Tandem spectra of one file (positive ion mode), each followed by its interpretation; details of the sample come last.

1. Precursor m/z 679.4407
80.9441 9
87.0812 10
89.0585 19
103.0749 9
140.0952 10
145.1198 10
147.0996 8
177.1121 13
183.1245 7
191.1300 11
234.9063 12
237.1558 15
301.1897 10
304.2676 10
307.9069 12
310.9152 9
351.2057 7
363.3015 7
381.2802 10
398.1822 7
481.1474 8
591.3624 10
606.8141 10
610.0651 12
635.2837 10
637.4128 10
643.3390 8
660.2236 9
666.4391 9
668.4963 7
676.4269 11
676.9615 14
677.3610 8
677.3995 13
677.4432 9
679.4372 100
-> Tentative composition C33H68KO11+. This ion alone may not settle the call. It comes off at 4.9 min.

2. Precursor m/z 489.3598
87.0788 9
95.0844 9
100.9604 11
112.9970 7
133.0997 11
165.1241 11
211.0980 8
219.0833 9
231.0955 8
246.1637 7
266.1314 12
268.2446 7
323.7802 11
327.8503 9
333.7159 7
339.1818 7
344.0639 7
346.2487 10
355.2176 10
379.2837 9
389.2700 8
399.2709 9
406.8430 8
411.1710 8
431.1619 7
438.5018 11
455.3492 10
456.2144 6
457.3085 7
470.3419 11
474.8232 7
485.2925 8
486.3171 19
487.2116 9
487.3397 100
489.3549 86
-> Tentative composition C30H49O5+. A better scan would help confirm this. It comes off at 4.9 min.

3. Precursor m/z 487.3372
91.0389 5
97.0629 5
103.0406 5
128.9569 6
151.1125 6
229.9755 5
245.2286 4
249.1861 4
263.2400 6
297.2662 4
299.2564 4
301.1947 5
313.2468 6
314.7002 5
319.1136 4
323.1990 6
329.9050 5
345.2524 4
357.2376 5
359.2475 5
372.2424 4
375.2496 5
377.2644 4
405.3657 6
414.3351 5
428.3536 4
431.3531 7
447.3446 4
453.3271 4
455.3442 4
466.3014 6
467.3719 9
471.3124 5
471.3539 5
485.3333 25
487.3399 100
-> Tentative composition C28H48NaO5+. This ion alone may not settle the call. It comes off at 5.0 min.

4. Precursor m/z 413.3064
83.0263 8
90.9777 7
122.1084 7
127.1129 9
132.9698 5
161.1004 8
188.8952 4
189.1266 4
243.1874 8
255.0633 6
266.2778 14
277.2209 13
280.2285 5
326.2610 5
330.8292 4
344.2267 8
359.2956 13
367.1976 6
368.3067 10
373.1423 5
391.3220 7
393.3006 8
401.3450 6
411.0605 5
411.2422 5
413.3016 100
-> Tentative composition C27H41O3+. A better scan would help confirm this. It comes off at 5.0 min.

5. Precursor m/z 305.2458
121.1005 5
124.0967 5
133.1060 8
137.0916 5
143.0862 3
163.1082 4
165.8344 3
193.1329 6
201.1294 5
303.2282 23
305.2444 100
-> Tentative composition C20H33O2+. A better scan would help confirm this. It comes off at 5.0 min.

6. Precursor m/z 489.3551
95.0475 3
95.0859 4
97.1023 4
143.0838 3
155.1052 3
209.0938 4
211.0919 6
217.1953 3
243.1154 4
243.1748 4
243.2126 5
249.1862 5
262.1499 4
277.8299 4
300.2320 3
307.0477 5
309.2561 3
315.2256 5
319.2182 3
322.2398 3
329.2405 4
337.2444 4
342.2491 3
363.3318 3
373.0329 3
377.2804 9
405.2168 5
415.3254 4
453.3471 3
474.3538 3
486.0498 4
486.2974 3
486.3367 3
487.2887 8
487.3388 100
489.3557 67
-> The ion is C30H49O5+. A better scan would help confirm this. It comes off at 5.0 min.

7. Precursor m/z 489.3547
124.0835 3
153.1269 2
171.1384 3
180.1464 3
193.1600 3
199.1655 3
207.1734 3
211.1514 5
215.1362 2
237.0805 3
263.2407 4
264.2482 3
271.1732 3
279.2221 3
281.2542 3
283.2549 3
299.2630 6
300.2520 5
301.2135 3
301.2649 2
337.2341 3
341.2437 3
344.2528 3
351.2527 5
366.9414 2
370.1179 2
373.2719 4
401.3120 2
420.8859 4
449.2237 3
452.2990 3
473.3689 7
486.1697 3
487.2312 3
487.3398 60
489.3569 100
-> The ion is C30H49O5+. A better scan would help confirm this. It comes off at 5.0 min.

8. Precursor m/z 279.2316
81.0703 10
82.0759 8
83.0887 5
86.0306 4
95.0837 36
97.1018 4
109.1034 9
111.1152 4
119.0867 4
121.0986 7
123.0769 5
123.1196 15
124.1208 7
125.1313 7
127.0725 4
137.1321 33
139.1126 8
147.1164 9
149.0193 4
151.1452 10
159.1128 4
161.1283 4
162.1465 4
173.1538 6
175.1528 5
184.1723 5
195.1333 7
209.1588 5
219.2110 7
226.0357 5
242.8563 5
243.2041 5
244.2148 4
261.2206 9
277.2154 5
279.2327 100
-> The ion is C18H31O2+. It comes off at 5.1 min.

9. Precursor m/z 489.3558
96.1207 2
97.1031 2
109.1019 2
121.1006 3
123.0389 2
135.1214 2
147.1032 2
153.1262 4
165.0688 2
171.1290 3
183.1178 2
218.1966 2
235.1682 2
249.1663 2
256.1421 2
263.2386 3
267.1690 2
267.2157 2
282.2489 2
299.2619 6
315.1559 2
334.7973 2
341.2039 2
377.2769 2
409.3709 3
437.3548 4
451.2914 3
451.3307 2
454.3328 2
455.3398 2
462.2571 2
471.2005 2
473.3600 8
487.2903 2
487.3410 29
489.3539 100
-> The ion is C30H49O5+. A better scan would help confirm this. It comes off at 5.1 min.

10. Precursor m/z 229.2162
83.0502 10 C5H7O+
83.0841 28 C6H11+
85.1010 8 C6H13+
86.1032 11
89.0590 19
97.0617 10
109.0982 12
117.0867 9
145.1232 15 C8H17O2+ loss of C6H12
165.9646 11
168.2030 5
187.1706 7 C11H23O2+ loss of C3H6
191.1757 10
229.2179 100 C14H29O2+ precursor
-> Ion C14H29O2+, likely [M+H]+ of C14H28O2; structure open. Estimated probability 0.89. It comes off at 5.1 min.
Ranked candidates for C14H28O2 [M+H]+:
- Myristic acid, CCCCCCCCCCCCCC(=O)O (0.23)
- 7,11-dimethyldodecanoic acid, CC(C)CCCC(C)CCCCCC(=O)O (0.11)
- CC(C)CCCCCC(C)CCCC(=O)O (in silico) (0.03)
- not listed (0.63)

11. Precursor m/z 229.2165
75.0434 5 C3H7O2+
81.0706 5 C6H9+
85.0996 18 C6H13+
89.0597 25
93.0700 5 C7H9+
95.0906 4
103.0763 4 C5H11O2+
108.0910 6
123.1150 4 C9H15+
125.0943 10 C8H13O+
135.1145 4
139.1155 9
145.1188 7
157.0688 5
159.1372 3 C9H19O2+ loss of C5H10
174.9867 7
211.1209 5
225.8859 6
229.2138 100 C14H29O2+ precursor
-> Ion C14H29O2+, likely [M+H]+ of C14H28O2; structure open. Likely class: Fatty Acyls. Estimated probability 0.89. It comes off at 5.1 min.
Ranked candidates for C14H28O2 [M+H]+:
- Ethyl dodecanoate, CCCCCCCCCCCC(=O)OCC (0.09)
- Dodecyl acetate, CCCCCCCCCCCCOC(C)=O (0.05)
- Myristic acid, CCCCCCCCCCCCCC(=O)O (0.05)
- not listed (0.81)

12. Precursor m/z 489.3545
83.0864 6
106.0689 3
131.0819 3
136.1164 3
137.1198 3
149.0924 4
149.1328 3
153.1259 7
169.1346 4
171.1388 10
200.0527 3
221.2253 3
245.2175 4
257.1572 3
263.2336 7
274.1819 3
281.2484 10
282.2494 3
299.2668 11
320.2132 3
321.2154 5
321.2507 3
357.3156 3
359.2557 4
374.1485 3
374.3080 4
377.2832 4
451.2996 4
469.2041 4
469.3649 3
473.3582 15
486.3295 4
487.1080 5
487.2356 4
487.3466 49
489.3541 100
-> Tentative composition C30H49O5+. A better scan would help confirm this. It comes off at 5.1 min.

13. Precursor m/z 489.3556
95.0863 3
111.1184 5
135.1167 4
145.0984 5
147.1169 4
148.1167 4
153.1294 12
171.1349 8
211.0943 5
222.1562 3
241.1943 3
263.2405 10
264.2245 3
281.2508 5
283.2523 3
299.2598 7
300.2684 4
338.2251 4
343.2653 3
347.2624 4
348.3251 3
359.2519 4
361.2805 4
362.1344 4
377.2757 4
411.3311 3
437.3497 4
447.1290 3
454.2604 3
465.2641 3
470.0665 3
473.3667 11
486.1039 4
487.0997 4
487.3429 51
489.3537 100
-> Tentative composition C30H49O5+. A better scan would help confirm this. It comes off at 5.1 min.

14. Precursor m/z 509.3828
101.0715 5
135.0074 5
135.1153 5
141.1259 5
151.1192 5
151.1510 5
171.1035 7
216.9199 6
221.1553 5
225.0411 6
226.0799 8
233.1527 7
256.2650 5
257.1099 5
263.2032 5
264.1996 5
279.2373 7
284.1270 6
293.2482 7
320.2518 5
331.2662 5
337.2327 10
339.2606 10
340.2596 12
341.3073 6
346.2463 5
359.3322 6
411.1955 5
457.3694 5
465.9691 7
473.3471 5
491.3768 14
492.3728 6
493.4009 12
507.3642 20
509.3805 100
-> Tentative composition C30H53O6+. It comes off at 5.1 min.

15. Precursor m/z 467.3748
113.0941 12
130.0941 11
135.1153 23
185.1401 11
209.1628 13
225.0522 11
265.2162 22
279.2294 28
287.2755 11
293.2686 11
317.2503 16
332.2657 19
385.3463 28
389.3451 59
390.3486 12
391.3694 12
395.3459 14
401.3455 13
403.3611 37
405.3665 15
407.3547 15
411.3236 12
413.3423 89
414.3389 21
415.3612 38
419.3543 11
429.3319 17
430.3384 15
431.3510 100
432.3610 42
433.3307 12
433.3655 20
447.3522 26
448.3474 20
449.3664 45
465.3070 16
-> Tentative composition C28H51O5+. A better scan would help confirm this. It comes off at 5.1 min.

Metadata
Species: Homo sapiens
MS platform: maXis
Data set: DrugMetabolism
Repository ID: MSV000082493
